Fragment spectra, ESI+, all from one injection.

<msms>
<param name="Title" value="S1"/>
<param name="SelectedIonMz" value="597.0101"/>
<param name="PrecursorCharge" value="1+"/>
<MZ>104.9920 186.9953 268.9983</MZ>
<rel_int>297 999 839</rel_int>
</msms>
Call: Reads as salt cluster ion (C14H21O14Na8+). (p = 0.94). RT = 152 s

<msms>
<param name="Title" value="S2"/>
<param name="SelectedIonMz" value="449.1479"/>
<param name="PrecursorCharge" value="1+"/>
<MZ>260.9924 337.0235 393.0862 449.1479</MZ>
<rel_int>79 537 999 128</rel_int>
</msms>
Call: Losses from the precursor: C4H8 to 393.0862. Candidate ion formulas, none certain: C19H31O8P2+ (100% of fragment height). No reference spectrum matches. RT = 182 s

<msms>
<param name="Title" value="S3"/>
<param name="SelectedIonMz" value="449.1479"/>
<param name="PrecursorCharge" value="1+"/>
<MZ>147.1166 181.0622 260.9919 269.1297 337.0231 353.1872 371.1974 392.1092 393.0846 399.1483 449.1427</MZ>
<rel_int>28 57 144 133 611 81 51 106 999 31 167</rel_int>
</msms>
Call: Candidate ion formulas, none certain: C19H31O8P2+ (82% of fragment height); C24H27NaO5P+ (80% of fragment height). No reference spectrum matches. RT = 224 s

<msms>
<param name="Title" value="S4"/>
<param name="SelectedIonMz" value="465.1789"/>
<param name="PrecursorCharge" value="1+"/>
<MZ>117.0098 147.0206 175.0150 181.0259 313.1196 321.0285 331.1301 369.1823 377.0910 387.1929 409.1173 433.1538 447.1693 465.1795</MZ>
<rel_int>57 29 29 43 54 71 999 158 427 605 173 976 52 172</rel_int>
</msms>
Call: Losses from the precursor: CH4O to 433.1538, C4H8 to 409.1173. Candidate ion formulas, none certain: C20H35O8P2+ (100% of fragment height). If right, neutral C20H34O8P2, [M+H]+. Under C20H35O8P2+: fragment formulas: 447.1693 C20H33O7P2+, 433.1538 C19H31O7P2+, 409.1173 C16H27O8P2+, 377.0910 C15H23O7P2+, 369.1823 C19H30O5P+, 321.0285 C11H15O7P2+, 313.1196 C15H22O5P+, 181.0259 C5H10O5P+. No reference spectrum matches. RT = 231 s

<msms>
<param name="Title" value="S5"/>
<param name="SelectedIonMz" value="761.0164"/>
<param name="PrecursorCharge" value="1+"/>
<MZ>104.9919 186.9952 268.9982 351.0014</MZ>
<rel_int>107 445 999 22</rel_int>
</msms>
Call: Reads as salt cluster ion (C18H27O18Na10+). (p = 0.85). RT = 161 s

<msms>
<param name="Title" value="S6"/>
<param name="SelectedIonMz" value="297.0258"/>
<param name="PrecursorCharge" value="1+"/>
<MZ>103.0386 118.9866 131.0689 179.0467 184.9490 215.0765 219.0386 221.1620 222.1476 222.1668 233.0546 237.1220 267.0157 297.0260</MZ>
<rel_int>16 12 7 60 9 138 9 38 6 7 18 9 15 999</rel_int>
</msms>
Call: Losses from the precursor: CH2O to 267.0157. By mass alone: 103.0386 C4H7O3+. No formula scored well. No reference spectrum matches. RT = 167 s

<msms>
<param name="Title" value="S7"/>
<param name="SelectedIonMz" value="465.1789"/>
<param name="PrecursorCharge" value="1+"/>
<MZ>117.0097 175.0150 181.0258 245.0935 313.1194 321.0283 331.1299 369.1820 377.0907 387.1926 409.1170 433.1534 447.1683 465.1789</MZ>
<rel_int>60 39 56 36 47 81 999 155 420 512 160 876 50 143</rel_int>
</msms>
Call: Losses from the precursor: CH4O to 433.1534, C4H8 to 409.1170. Candidate ion formulas, none certain: C20H35O8P2+ (100% of fragment height). If right, neutral C20H34O8P2, [M+H]+. Under C20H35O8P2+: fragments: 447.1683 C20H33O7P2+, 433.1534 C19H31O7P2+, 409.1170 C16H27O8P2+, 377.0907 C15H23O7P2+, 369.1820 C19H30O5P+, 321.0283 C11H15O7P2+, 313.1194 C15H22O5P+, 181.0258 C5H10O5P+. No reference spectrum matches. RT = 216 s

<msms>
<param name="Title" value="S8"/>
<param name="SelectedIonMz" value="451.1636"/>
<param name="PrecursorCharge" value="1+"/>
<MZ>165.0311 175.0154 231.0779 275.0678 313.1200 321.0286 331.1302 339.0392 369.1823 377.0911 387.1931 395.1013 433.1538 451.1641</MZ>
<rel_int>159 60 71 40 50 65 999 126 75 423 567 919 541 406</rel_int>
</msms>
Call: Losses from the precursor: H2O to 433.1538, C4H8 to 395.1013. Candidate ion formulas, none certain: C19H33O8P2+ (100% of fragment height). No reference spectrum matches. RT = 219 s

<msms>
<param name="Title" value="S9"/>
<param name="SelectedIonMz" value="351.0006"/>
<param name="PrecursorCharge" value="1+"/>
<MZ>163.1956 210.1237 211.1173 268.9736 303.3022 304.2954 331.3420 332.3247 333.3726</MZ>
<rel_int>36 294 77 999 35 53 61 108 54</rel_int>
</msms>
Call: Reads as salt cluster ion (C8H12O8Na5+). This scan alone may not settle the call. (p = 0.95). RT = 166 s

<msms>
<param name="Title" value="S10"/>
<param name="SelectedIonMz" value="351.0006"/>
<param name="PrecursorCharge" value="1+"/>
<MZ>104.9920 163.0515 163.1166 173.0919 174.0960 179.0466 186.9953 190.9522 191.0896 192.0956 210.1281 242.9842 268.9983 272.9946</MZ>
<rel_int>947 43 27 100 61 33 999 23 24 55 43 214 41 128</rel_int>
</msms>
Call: Reads as salt cluster ion (C8H12O8Na5+). (p = 0.97). RT = 157 s

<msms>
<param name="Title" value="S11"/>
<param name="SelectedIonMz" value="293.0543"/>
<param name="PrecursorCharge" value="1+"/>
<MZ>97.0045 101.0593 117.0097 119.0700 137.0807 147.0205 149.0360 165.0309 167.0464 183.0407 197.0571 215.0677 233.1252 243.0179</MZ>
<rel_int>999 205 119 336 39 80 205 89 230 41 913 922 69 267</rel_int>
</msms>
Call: By mass alone: 119.0700 C5H11O3+, 101.0593 C5H9O2+. Candidate ion formulas, none certain: C7H19O8P2+ (91% of fragment height). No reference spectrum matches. RT = 146 s

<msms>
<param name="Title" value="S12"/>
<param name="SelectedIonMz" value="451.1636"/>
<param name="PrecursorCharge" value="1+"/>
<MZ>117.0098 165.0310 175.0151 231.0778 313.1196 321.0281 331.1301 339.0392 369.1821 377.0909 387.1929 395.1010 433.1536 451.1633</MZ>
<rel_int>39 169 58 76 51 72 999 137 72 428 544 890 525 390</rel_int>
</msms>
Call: Losses from the precursor: H2O to 433.1536, C4H8 to 395.1010. Candidate ion formulas, none certain: C19H33O8P2+ (98% of fragment height). If right, neutral C19H32O8P2, [M+H]+. Under C19H33O8P2+: fragments: 433.1536 C19H31O7P2+, 395.1010 C15H25O8P2+, 377.0909 C15H23O7P2+, 369.1821 C19H30O5P+, 339.0392 C11H17O8P2+, 321.0281 C11H15O7P2+, 313.1196 C15H22O5P+, 231.0778 C10H16O4P+, 175.0151 C6H8O4P+, 165.0310 C5H10O4P+. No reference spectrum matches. RT = 240 s

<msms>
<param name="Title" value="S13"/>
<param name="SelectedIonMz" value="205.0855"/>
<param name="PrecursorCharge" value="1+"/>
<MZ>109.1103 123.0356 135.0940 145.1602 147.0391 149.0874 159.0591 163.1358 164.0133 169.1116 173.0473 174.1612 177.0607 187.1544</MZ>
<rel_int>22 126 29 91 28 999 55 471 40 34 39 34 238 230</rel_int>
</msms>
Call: Ion formula probably C12H13O3+. This scan alone may not settle the call. Some main peaks are unassigned, so the spectrum may be mixed. RT = 229 s

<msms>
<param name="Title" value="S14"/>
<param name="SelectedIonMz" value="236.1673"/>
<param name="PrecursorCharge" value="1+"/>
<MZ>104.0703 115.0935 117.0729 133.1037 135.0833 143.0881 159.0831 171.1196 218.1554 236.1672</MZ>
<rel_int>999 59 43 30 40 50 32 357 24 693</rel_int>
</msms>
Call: Candidate ion formulas, none certain: C11H26NO2S+ (78% of fragment height). If right, neutral C11H25NO2S, [M+H]+. Under C11H26NO2S+: fragments: 171.1196 C10H19S+, 143.0881 C8H15S+, 135.0833 C6H15OS+, 117.0729 C6H13S+, 104.0703 C4H10NO2+. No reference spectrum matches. RT = 109 s

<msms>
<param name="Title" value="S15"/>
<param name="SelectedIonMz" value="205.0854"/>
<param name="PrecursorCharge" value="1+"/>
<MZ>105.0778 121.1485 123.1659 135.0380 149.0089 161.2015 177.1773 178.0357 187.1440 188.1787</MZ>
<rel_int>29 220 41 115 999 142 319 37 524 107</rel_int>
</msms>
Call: Ion formula probably C12H13O3+. This scan alone may not settle the call. Some main peaks are unassigned, so the spectrum may be mixed. RT = 202 s

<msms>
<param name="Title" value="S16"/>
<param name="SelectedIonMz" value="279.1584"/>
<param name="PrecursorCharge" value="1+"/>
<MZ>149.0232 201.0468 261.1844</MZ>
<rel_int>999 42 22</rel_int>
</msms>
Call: C16H23O4+; most likely C16H22O4 as [M+H]+. No structure assigned. Likely class: Benzene and substituted derivatives. (p = 0.78). RT = 213 s.
Possible structures for C16H22O4 [M+H]+ (probability): Dibutyl phthalate, CCCCOC(=O)c1ccccc1C(=O)OCCCC: 30% | Diisobutyl phthalate, CC(C)COC(=O)c1ccccc1C(=O)OCC(C)C: 9% | Octyl hydrogen phthalate, CCCCCCCCOC(=O)c1ccccc1C(=O)O: 7% | none of these: 54%
Assigned peaks: 149.0232 = C8H5O3+

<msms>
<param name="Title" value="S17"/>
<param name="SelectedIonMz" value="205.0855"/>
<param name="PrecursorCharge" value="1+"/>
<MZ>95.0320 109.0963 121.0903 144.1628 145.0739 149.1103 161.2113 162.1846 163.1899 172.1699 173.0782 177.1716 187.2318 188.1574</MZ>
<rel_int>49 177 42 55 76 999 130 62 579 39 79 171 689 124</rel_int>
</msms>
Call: Ion formula probably C12H13O3+. This scan alone may not settle the call. Some main peaks are unassigned, so the spectrum may be mixed. RT = 184 s

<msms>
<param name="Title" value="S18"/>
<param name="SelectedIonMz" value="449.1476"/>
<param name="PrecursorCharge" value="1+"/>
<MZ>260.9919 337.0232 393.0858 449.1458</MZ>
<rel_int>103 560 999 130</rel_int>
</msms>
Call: Losses from the precursor: C4H8 to 393.0858. Candidate ion formulas, none certain: C19H31O8P2+ (100% of fragment height); C24H27NaO5P+ (100% of fragment height). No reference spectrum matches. RT = 196 s

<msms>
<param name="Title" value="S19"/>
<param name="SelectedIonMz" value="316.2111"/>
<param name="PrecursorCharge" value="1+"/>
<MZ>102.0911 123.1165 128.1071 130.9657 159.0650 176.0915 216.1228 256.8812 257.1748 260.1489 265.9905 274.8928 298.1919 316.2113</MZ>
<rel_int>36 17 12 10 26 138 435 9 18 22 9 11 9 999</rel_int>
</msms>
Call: C16H30NO5+; most likely C16H29NO5 as [M+H]+. No structure assigned. (p = 0.76). RT = 192 s.
Possible structures for C16H29NO5 [M+H]+ (probability): COC(=O)CCC(=O)OCCN1C(C)(C)CC(O)CC1(C)C: 37% | C=C(CC(=O)OC)OOCCN1C(C)(C)CC(O)CC1(C)C: 17% | none of these: 46%
Assigned peaks: 316.2113 = C16H30NO5+ (precursor) | 260.1489 = C12H22NO5+ | 257.1748 = C14H25O4+ | 216.1228 = C10H18NO4+ | 176.0915 = C7H14NO4+ | 159.0650 = C7H11O4+ | 102.0911 = C5H12NO+

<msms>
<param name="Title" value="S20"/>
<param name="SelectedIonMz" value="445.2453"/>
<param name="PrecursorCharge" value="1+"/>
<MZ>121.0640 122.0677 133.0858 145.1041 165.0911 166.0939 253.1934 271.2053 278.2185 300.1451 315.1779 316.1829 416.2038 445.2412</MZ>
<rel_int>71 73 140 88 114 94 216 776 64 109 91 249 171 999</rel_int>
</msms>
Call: By mass alone: 165.0911 C10H13O2+, 133.0858 C6H13O3+. No formula scored well. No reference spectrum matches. RT = 227 s

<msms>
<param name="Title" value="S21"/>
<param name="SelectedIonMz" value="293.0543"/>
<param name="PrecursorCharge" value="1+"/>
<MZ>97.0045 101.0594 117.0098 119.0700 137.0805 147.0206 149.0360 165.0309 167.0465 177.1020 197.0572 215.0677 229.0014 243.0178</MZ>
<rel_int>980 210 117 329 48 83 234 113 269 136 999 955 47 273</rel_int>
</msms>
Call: Candidate ion formulas, none certain: C7H19O8P2+ (95% of fragment height); C12H15NaO5P+ (95% of fragment height). If right, neutral C7H18O8P2, [M+H]+. Under C7H19O8P2+: assigned ions: 243.0178 C6H13O6P2+, 229.0014 C5H11O6P2+, 197.0572 C6H14O5P+, 167.0465 C5H12O4P+, 165.0309 C5H10O4P+, 149.0360 C5H10O3P+, 147.0206 C5H8O3P+, 137.0805 C5H13O4+, 119.0700 C5H11O3+, 101.0594 C5H9O2+, 97.0045 CH6O3P+. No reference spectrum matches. RT = 136 s

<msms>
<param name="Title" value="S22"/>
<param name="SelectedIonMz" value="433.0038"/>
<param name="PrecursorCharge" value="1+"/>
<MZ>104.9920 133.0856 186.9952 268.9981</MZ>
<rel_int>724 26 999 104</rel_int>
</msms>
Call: Reads as salt cluster ion (C10H15O10Na6+). (p = 0.87). RT = 152 s

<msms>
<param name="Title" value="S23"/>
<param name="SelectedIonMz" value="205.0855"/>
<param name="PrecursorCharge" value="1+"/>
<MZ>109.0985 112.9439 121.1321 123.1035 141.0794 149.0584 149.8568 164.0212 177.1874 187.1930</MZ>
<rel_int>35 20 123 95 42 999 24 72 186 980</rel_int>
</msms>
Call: Ion formula probably C12H13O3+. This scan alone may not settle the call. Some main peaks are unassigned, so the spectrum may be mixed. RT = 221 s

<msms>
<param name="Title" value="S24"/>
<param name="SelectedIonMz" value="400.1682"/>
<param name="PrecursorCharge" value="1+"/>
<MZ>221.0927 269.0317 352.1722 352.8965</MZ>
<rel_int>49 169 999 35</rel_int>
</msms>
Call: Ion formula C21H26N3O3S+; adduct and structure open. This scan alone may not settle the call. RT = 176 s

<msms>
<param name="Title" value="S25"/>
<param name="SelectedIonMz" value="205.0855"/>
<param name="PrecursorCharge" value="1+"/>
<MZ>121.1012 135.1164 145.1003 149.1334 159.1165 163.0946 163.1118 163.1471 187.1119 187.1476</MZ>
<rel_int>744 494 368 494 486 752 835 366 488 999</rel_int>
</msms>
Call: Ion formula probably C12H13O3+. This scan alone may not settle the call. RT = 209 s

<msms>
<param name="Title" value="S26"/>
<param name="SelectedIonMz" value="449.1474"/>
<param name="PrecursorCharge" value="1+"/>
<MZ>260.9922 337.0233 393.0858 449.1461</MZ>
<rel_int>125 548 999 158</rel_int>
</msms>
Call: Losses from the precursor: C4H8 to 393.0858. Candidate ion formulas, none certain: C20H25N4O6S+ (95% of fragment height). If right, neutral C20H24N4O6S, [M+H]+. Under C20H25N4O6S+: fragment formulas: 393.0858 C16H17N4O6S+, 337.0233 C12H9N4O6S+, 260.9922 C6H5N4O6S+. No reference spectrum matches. RT = 203 s

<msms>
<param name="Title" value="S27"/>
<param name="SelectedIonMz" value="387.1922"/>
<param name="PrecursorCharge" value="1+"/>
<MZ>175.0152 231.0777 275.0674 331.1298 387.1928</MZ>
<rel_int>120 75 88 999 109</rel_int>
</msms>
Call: Losses from the precursor: C4H8 to 331.1298. Candidate ion formulas, none certain: C19H32O6P+ (100% of fragment height). Under C19H32O6P+: main product ions: 331.1298 C15H24O6P+, 275.0674 C11H16O6P+, 231.0777 C10H16O4P+, 175.0152 C6H8O4P+. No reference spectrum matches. RT = 232 s

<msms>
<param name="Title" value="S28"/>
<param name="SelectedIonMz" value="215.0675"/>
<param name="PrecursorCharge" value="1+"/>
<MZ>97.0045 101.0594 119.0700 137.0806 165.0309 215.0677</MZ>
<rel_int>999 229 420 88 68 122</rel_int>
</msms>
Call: Ion formula probably C6H16O6P+. Likely class: Organic phosphonic acids and derivatives. (p = 0.68). RT = 138 s.
Assigned peaks: 215.0677 = C6H16O6P+ (precursor) | 165.0309 = C5H10O4P+ | 119.0700 = C5H11O3+ | 101.0594 = C5H9O2+ | 97.0045 = CH6O3P+

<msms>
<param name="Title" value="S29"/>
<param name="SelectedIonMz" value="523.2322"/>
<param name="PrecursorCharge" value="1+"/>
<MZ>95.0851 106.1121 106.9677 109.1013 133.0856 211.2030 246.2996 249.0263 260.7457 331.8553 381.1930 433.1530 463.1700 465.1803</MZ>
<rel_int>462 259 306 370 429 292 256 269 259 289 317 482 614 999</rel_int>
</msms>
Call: By mass alone: 133.0856 C6H13O3+, 109.1013 C8H13+, 95.0851 C7H11+. No formula scored well. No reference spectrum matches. RT = 218 s

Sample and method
MS platform: LTQ Velos ETD
Study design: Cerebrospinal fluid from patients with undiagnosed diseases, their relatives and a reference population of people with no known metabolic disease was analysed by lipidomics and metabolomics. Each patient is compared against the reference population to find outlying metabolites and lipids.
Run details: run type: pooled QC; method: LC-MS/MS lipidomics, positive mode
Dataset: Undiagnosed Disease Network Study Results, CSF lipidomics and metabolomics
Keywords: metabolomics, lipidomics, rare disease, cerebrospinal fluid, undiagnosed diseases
